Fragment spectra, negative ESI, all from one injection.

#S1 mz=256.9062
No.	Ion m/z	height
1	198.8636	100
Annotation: Likely inorganic or metal-containing ion. (p = 0.65). RT 20.1 min. Collision energy 21.5.

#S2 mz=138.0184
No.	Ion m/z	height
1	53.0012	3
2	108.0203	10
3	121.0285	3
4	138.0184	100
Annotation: Likely inorganic or metal-containing ion. This scan alone may not settle the call. (p = 0.78). RT 20.2 min. Collision energy 21.5.

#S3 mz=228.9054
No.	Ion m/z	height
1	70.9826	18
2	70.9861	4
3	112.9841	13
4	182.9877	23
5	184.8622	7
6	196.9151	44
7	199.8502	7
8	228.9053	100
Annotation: Likely inorganic or metal-containing ion. (p = 0.80). RT 20.2 min. Collision energy 21.5.

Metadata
Organism or sample type: Solanum lycopersicum
Instrument: Thermo Q Exactive Plus Orbitrap
Strain: Moneymaker
Method: C30 reversed phase, negative mode
Material: roots
Extract: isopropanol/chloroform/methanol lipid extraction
Treatment: hypoxia (48 h waterlogging)
Dataset: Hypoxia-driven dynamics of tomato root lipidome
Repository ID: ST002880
